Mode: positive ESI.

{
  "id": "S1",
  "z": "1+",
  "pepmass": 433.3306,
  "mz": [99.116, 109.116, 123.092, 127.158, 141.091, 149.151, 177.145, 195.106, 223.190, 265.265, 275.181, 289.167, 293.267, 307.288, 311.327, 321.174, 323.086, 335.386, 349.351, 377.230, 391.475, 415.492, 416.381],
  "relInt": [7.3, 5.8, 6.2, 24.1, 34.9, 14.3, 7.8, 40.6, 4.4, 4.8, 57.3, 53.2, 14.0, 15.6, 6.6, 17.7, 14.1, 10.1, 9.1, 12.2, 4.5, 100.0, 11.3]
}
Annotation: Ion formula probably C27H45O4+. This scan alone may not settle the call. Some main peaks are unassigned, so the spectrum may be mixed. Observed at 45.3 min.

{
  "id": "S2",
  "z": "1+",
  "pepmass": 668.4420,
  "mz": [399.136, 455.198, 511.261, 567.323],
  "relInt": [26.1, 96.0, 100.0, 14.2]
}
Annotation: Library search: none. Tentative formulas, best first: C40H63NO5P+ (100% of fragment height). Observed at 45.3 min.

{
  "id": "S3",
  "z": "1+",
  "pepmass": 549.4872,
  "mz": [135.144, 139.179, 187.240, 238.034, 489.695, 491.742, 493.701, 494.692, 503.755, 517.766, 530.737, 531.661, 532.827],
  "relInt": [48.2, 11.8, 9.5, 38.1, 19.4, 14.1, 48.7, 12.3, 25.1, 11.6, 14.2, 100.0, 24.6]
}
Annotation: The ion is C35H65O4+. This scan alone may not settle the call. Observed at 45.4 min.

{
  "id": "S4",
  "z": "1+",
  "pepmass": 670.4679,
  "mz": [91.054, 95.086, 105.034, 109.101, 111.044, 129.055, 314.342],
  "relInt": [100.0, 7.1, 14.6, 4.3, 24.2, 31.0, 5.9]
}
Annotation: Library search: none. Tentative formulas, best first: C40H64NO7+ (88% of fragment height). Small ions: 95.086 C7H11+, 91.054 C7H7+. Commonly read as 91.054 (benzyl or tropylium), though other structures fit. Observed at 45.4 min.

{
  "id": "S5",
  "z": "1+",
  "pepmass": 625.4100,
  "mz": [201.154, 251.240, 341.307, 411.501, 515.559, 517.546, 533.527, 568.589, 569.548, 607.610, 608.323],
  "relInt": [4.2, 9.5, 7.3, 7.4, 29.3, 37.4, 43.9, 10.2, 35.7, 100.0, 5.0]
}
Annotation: Ion formula probably C38H57O7+. This ion alone may not settle the call. Some main peaks are unassigned, so the spectrum may be mixed. Observed at 45.5 min.

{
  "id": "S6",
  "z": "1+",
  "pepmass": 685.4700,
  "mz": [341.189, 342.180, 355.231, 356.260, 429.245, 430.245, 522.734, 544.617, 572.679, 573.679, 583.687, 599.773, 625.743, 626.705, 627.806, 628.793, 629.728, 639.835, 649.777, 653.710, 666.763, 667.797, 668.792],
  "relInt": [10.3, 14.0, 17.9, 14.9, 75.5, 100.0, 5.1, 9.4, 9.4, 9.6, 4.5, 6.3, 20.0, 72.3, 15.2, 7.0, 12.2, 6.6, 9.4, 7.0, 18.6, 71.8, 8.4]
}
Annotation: Likely siloxane background ion. This scan alone may not settle the call. Estimated probability 0.93. Observed at 45.5 min.

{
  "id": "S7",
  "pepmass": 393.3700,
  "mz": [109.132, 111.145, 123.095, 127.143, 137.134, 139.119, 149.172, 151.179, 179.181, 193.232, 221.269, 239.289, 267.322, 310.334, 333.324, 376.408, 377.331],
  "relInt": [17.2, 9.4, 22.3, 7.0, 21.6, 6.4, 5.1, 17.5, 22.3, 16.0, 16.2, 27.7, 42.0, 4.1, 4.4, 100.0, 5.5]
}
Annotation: Ion formula probably C26H49O2+. This scan alone may not settle the call. Some main peaks are unassigned, so the spectrum may be mixed. Observed at 45.6 min.

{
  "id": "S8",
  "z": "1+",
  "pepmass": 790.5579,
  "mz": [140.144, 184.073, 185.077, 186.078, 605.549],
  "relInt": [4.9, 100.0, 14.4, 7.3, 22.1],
  "annotation": ["C9H18N+", "C5H15NO4P+", "", "", "C39H73O4+ loss of C3H8NO6P"]
}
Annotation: Ion C42H81NO10P+, likely [M+H]+ of C42H80NO10P; structure open. Likely class: Glycerophospholipids. Estimated probability 0.89. Observed at 45.6 min.

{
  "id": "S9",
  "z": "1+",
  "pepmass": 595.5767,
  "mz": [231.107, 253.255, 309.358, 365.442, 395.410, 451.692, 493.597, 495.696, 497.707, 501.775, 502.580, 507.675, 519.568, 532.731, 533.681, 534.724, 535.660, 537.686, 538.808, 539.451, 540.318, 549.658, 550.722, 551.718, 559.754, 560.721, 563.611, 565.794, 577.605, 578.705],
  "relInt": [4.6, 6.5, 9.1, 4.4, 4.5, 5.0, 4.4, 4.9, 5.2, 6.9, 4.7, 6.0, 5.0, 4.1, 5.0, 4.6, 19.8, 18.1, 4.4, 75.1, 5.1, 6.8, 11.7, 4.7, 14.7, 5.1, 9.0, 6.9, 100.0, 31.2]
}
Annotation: Likely inorganic or metal-containing ion. Estimated probability 0.65. Observed at 45.7 min.

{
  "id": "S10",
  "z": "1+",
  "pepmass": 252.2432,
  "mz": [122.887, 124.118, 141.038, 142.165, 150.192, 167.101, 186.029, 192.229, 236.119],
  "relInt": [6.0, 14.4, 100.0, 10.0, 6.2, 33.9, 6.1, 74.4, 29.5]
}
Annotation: The ion is C15H30N3+. This scan alone may not settle the call. Some main peaks are unassigned, so the spectrum may be mixed. Observed at 45.7 min.

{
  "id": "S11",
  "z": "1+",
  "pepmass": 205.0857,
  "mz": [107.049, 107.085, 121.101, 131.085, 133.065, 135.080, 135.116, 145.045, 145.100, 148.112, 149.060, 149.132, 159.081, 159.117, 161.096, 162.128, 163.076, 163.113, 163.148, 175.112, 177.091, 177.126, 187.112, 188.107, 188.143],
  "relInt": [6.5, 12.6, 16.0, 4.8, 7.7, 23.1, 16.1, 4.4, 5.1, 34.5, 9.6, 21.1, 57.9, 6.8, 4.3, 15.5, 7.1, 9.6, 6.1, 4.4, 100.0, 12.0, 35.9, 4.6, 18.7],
  "annotation": ["C7H7O+ loss of C5H6O2", "C8H11+ loss of C4H2O3", "C9H13+ loss of C3O3", "C10H11+ loss of C2H2O3", "C9H9O+ loss of C3H4O2", "C9H11O+ loss of C3H2O2", "", "", "", "", "C9H9O2+ loss of C3H4O", "", "C11H11O+ loss of CH2O2", "", "C11H13O+ loss of CO2", "", "C10H11O2+ loss of C2H2O", "", "", "", "C11H13O2+ loss of CO", "", "", "", ""]
}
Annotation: Ion formula probably C12H13O3+. Estimated probability 0.82. Observed at 45.8 min.

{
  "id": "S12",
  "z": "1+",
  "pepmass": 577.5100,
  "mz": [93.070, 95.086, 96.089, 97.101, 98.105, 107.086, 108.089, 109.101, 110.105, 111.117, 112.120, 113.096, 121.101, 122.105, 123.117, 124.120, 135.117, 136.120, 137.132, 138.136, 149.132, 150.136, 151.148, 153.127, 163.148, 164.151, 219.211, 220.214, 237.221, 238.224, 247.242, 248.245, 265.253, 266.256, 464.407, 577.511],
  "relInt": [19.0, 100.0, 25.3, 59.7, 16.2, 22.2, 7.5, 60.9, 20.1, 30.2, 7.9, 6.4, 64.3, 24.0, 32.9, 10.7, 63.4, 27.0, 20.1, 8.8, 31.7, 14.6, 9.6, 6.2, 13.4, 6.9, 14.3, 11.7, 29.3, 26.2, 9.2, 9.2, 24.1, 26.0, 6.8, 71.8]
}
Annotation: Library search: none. Tentative formulas, best first: C37H70O2P+ (71% of fragment height). Small ions: 163.148 C12H19+, 151.148 C11H19+, 149.132 C11H17+, 137.132 C10H17+, 135.117 C10H15+, 123.117 C9H15+, 121.101 C9H13+, 111.117 C8H15+, 109.101 C8H13+, 107.086 C8H11+, 97.101 C7H13+, 95.086 C7H11+, 93.070 C7H9+. Observed at 45.9 min.

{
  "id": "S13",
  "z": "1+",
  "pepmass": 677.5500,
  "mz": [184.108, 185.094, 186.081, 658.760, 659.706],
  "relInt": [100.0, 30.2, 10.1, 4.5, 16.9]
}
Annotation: Ion formula probably C45H73O4+. This scan alone may not settle the call. Observed at 45.9 min.

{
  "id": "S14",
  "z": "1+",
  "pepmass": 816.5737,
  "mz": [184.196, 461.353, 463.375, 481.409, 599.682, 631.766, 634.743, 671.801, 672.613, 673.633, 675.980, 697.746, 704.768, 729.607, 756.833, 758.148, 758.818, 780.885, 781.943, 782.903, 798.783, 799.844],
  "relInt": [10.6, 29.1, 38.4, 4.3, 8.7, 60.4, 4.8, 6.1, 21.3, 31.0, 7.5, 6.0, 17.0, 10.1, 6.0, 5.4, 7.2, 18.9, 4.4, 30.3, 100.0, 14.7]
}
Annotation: Ion formula probably C44H83NO10P+. This scan alone may not settle the call. Some main peaks are unassigned, so the spectrum may be mixed. Observed at 45.9 min.

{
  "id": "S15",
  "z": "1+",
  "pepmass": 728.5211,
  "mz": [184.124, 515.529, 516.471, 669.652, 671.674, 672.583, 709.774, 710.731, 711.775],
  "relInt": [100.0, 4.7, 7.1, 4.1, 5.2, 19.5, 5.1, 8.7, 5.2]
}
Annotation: A weak lead: PC 32:3, C40H74NO8P, [M+H]+. Estimated probability 0.58. Observed at 46.1 min.

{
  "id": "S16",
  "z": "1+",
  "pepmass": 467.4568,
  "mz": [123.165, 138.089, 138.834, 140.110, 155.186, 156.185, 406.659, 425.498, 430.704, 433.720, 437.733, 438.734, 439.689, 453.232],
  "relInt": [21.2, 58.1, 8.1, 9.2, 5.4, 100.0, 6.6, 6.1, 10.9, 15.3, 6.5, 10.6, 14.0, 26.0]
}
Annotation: Ion formula probably C29H59N2O2+. This scan alone may not settle the call. Some main peaks are unassigned, so the spectrum may be mixed. Observed at 46.1 min.

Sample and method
Species: Homo sapiens
Instrument: LTQ Orbitrap Velos
Study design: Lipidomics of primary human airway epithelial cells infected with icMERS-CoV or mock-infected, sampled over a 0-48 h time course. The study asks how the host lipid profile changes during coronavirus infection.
Sample metadata: method: lipidomics LC-MS/MS positive mode, HSS T3 column, LTQ Orbitrap Velos; material: primary human airway epithelial cells; time: 12 h; treatment: icMERS-CoV infection
Project: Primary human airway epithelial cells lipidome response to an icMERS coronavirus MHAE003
